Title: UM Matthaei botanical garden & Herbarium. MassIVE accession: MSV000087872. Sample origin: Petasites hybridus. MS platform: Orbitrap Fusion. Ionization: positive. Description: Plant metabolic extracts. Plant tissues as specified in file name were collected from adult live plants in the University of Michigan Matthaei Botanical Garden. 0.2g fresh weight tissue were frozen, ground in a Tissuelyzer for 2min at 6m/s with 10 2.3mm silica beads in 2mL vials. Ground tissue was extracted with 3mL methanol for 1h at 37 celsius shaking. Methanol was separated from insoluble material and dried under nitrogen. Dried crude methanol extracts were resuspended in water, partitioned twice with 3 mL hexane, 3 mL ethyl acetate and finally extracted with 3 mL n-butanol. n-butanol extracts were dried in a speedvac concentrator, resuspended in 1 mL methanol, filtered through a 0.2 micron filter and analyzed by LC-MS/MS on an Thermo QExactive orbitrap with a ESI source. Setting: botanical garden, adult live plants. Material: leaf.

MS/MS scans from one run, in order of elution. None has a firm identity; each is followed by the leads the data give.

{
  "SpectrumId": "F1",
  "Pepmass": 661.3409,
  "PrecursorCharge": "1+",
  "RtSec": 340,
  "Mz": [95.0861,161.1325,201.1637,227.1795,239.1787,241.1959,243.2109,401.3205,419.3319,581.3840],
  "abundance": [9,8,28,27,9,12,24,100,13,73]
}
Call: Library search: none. No formula scored well. Neutral losses: SO3 to 581.3840. Small ions: 161.1325 C12H17+, 95.0861 C7H11+.

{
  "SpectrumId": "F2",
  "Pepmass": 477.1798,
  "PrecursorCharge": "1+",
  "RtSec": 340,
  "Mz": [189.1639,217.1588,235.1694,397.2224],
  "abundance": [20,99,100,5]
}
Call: Fragment formulas: 397.2224 C21H33O7+, 235.1694 C15H23O2+, 217.1588 C15H21O+, 189.1639 C14H21+. Likely formula C21H32O10S ([M+H]+, ion C21H33O10S+).

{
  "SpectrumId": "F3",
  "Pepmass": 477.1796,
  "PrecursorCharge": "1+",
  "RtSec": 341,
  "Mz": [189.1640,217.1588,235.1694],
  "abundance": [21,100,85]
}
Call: Assigned ions: 235.1694 C15H23O2+, 217.1588 C15H21O+. Likely formula C21H32O10S ([M+H]+, ion C21H33O10S+).

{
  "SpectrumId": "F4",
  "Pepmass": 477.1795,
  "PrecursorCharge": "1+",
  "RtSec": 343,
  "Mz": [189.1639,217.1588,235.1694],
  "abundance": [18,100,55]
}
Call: Peaks explained: 235.1694 C15H23O2+, 217.1588 C15H21O+, 189.1639 C14H21+. Likely formula C21H32O10S ([M+H]+, ion C21H33O10S+).

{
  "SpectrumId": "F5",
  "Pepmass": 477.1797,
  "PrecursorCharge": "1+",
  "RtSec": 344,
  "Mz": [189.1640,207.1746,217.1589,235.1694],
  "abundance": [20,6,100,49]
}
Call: Fragments: 235.1694 C15H23O2+, 217.1589 C15H21O+, 207.1746 C14H23O+, 189.1640 C14H21+. Best ion formula, uncertain: C21H33O10S+.

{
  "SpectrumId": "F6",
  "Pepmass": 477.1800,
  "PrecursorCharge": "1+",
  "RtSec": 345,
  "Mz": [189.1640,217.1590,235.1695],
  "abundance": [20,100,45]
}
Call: Fragments: 235.1695 C15H23O2+, 217.1590 C15H21O+. Best ion formula, uncertain: C21H33O10S+.

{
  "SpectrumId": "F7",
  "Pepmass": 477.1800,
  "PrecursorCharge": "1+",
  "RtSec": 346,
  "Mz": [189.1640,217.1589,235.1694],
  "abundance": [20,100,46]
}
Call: Best ion formula, uncertain: C21H33O10S+.

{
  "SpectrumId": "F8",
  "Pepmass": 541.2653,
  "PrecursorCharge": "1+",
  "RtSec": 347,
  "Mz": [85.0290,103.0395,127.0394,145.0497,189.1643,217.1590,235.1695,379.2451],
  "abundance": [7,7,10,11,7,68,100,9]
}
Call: Fragment formulas: 235.1695 C15H23O2+, 217.1590 C15H21O+. Likely formula C27H40O11 ([M+H]+, ion C27H41O11+). Likely class: Saccharolipids.

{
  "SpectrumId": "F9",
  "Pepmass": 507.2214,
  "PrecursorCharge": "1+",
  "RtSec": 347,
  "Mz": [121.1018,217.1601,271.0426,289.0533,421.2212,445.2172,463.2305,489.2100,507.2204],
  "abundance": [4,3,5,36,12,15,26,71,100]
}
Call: Fragment formulas: 489.2100 C24H34NaO9+, 463.2305 C23H36NaO8+, 421.2212 C21H34NaO7+, 289.0533 C9H14NaO9+. Likely formula C24H36O10 ([M+Na]+, ion C24H36NaO10+).

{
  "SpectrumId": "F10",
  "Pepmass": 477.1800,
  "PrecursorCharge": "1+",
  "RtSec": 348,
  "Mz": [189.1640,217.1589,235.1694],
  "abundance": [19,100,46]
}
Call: Best ion formula, uncertain: C21H33O10S+.

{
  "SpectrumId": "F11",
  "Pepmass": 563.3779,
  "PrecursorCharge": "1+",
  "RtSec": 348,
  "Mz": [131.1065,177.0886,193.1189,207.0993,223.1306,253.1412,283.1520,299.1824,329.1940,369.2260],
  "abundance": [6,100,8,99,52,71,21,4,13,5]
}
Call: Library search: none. Candidate ion formulas, none certain: C27H56NaO10+ (87% of fragment height). The first would be C27H56O10 as [M+Na]+. Assuming C27H56NaO10+: main product ions: 329.1940 C15H30NaO6+, 131.1065 C7H15O2+.

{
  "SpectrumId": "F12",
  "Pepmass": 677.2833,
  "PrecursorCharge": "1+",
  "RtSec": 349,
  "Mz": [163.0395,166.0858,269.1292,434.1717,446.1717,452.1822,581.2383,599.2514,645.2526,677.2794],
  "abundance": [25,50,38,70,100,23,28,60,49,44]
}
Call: Fragments: 599.2514 C33H35N4O7+, 446.1717 C25H24N3O5+, 434.1717 C24H24N3O5+. Best ion formula, uncertain: C35H41N4O10+.

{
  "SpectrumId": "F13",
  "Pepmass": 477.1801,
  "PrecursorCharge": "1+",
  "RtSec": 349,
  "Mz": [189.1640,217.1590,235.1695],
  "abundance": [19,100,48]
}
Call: Peaks explained: 235.1695 C15H23O2+, 217.1590 C15H21O+. Best ion formula, uncertain: C21H33O10S+.

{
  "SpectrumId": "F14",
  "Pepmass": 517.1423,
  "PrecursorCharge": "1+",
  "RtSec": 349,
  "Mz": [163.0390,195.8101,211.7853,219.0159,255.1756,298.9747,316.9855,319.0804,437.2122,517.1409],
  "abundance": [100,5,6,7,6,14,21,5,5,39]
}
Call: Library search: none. Candidate ion formulas, none certain: C19H25N4O13+ (72% of fragment height).

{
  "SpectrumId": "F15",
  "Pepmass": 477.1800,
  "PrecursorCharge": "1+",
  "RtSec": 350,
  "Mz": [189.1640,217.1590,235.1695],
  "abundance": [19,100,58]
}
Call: Best ion formula, uncertain: C21H33O10S+.

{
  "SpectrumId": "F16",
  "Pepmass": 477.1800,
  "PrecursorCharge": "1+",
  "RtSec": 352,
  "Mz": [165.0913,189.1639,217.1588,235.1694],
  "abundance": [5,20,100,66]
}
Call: Best ion formula, uncertain: C21H33O10S+.

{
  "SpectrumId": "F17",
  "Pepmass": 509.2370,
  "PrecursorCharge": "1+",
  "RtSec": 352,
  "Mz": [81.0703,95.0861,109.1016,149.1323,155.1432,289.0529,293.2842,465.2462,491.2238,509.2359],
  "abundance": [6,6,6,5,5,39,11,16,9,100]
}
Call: Likely formula C24H38O10 ([M+Na]+, ion C24H38NaO10+).

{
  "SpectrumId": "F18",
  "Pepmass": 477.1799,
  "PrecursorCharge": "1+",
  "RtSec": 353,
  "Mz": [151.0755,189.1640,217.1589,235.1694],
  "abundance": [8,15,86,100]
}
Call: Best ion formula, uncertain: C21H33O10S+.

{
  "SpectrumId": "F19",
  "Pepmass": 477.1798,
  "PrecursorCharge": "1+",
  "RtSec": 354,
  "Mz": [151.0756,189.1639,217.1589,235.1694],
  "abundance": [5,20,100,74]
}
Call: Best ion formula, uncertain: C21H33O10S+.

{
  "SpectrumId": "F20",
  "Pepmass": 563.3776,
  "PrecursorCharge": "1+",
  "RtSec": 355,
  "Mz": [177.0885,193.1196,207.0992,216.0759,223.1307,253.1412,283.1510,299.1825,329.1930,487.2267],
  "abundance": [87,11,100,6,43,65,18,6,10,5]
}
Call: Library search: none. Candidate ion formulas, none certain: C27H56NaO10+ (79% of fragment height). The first would be C27H56O10 as [M+Na]+.

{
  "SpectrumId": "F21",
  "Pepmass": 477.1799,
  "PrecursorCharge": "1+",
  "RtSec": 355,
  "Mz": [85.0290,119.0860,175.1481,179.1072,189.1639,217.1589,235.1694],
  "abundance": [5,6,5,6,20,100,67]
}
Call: Likely formula C21H32O10S ([M+H]+, ion C21H33O10S+).

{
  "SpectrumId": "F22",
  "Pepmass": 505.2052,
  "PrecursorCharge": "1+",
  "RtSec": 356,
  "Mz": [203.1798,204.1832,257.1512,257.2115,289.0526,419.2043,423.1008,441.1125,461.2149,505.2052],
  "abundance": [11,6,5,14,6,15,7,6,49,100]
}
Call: Likely formula C24H34O10 ([M+Na]+, ion C24H34NaO10+). Likely class: Prenol lipids.

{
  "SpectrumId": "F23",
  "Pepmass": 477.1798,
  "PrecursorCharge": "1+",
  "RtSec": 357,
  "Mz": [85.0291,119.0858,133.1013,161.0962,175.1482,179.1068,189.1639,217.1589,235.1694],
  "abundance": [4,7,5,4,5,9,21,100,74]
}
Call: Fragments: 235.1694 C15H23O2+, 217.1589 C15H21O+, 189.1639 C14H21+, 179.1068 C11H15O2+. Best ion formula, uncertain: C21H33O10S+.

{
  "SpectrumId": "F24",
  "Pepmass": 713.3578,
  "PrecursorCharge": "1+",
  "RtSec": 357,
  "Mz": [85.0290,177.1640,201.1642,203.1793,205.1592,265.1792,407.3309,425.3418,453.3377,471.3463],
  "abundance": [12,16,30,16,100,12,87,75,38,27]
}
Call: Fragments: 453.3377 C30H45O3+, 425.3418 C29H45O2+, 407.3309 C29H43O+, 205.1592 C14H21O+. Likely formula C36H56O12S ([M+H]+, ion C36H57O12S+).

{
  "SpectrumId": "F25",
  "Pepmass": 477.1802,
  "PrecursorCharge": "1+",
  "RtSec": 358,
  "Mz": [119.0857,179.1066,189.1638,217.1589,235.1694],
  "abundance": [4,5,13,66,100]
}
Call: Best ion formula, uncertain: C21H33O10S+.

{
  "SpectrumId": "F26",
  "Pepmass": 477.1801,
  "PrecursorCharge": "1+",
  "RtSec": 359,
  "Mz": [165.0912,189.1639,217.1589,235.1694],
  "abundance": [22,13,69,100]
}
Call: Best ion formula, uncertain: C21H33O10S+.

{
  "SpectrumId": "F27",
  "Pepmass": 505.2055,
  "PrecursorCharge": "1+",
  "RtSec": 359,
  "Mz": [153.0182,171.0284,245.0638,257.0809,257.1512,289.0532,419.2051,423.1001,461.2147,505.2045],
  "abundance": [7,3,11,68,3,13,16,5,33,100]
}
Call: Likely formula C24H34O10 ([M+Na]+, ion C24H34NaO10+). Likely class: Prenol lipids.

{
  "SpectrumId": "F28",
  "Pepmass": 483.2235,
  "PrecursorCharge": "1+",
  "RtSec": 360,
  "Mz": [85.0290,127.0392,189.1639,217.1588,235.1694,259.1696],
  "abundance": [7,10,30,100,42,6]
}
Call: Fragment formulas: 235.1694 C15H23O2+, 217.1588 C15H21O+, 189.1639 C14H21+, 127.0392 C6H7O3+. Likely formula C24H34O10 ([M+H]+, ion C24H35O10+). Likely class: Prenol lipids.

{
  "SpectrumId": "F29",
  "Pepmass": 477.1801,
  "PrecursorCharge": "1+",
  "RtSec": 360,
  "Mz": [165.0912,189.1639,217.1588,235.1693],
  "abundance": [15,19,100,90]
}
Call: Best ion formula, uncertain: C21H33O10S+.

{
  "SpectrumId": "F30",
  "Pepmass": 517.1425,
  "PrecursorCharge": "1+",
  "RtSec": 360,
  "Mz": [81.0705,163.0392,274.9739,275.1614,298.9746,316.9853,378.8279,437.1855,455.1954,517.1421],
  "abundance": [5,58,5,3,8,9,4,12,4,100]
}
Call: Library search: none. No formula scored well. Neutral losses: SO3 to 437.1855. Small ions: 81.0705 C6H9+.

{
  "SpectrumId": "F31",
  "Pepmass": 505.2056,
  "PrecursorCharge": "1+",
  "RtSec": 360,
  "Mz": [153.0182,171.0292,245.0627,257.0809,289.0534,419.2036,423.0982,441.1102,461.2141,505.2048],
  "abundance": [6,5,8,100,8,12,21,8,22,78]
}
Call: Main product ions: 461.2141 C23H34NaO8+, 419.2036 C21H32NaO7+, 289.0534 C9H14NaO9+, 257.0809 C15H13O4+, 245.0627 C8H14NaO7+, 153.0182 C7H5O4+. Likely formula C24H34O10 ([M+Na]+, ion C24H34NaO10+). Likely class: Prenol lipids.

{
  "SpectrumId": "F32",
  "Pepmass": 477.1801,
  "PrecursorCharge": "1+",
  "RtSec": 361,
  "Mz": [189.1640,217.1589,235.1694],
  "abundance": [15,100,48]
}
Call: Best ion formula, uncertain: C21H33O10S+.

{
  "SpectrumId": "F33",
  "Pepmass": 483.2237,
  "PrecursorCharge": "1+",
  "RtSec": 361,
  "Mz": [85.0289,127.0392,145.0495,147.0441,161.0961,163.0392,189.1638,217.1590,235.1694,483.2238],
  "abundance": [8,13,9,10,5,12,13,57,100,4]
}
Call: Assigned ions: 235.1694 C15H23O2+, 217.1590 C15H21O+. Likely formula C24H34O10 ([M+H]+, ion C24H35O10+). Likely class: Prenol lipids.

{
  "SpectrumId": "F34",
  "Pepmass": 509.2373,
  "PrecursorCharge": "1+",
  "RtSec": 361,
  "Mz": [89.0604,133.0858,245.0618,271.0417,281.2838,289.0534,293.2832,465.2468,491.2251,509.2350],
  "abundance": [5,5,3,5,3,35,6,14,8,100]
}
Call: Likely formula C24H38O10 ([M+Na]+, ion C24H38NaO10+).
